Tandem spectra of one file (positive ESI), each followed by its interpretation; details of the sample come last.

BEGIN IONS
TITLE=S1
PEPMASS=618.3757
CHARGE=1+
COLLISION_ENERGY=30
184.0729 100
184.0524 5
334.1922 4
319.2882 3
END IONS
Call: Tentative composition C31H57NO9P+. This ion alone may not settle the call. It comes off at 3.0 min.
Annotated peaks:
  184.0729: C5H15NO4P+

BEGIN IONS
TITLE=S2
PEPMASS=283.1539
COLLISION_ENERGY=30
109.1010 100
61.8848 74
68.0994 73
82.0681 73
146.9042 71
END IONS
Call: Ion formula C15H23O5+; adduct and structure open. This scan alone may not settle the call. Much of the strong signal is not assigned to this ion. The spectrum may be mixed. It comes off at 3.0 min.

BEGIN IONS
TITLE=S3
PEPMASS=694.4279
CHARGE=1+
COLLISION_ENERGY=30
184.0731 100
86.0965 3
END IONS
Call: Tentative composition C34H65NO11P+. This ion alone may not settle the call. It comes off at 3.0 min.
Annotated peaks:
  184.0731: C5H15NO4P+

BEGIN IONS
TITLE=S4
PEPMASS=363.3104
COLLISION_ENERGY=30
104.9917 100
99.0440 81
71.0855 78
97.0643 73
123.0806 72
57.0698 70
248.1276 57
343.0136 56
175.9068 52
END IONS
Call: Ion formula C20H43O5+; adduct and structure open. Likely class: Organooxygen compounds. This scan alone may not settle the call. The spectrum may be mixed. It comes off at 3.0 min.
Annotated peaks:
  57.0698: C4H9+
  71.0855: C5H11+
  97.0643: C6H9O+
  99.0440: C5H7O2+
  123.0806: C8H11O+

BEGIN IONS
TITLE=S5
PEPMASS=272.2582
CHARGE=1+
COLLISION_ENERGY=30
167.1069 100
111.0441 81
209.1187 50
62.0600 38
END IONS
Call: Tentative composition C16H34NO2+. Much of the strong signal is not assigned to this ion. The spectrum may be mixed. It comes off at 3.0 min.

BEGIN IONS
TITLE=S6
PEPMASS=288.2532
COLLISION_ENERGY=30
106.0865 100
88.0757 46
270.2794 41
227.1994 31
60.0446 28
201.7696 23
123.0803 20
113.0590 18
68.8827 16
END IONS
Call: [M+H]+ of C16H33NO3; a weak lead is Lauryl diethanolamide, CCCCCCCCCCCC(=O)N(CCO)CCO or something close to it. This scan alone may not settle the call. The spectrum may be mixed. It comes off at 3.0 min.
Annotated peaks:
  60.0446: C2H6NO+
  88.0757: C4H10NO+
  106.0865: C4H12NO2+
  113.0590: C6H9O2+
  123.0803: C8H11O+
  227.1994: C14H27O2+
Chance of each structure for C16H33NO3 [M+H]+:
  Lauryl diethanolamide, CCCCCCCCCCCC(=O)N(CCO)CCO, p=0.29
  not listed, p=0.71

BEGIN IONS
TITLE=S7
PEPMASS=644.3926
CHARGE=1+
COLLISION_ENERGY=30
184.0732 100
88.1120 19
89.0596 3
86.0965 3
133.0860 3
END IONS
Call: Tentative composition C33H59NO9P+. This ion alone may not settle the call. It comes off at 3.0 min.
Annotated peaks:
  88.1120: C5H14N+
  184.0732: C5H15NO4P+

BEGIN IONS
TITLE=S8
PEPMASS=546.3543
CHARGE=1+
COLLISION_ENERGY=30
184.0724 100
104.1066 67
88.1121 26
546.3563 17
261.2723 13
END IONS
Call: Tentative composition C28H53NO7P+. It comes off at 3.0 min.
Annotated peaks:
  88.1121: C5H14N+
  104.1066: C5H14NO+
  184.0724: C5H15NO4P+
  546.3563: precursor

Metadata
Species: Caenorhabditis elegans
Instrument: Thermo Orbitrap ID-X Tribrid
Time: day 1 adult
Medium: NGM plates with OP50, 51 mM NaCl
Method: positive mode lipidomics, C18
Material: whole worms (day 1 adults)
Genotype: wild type
Sample: sample source: C.Elegans tissue
Data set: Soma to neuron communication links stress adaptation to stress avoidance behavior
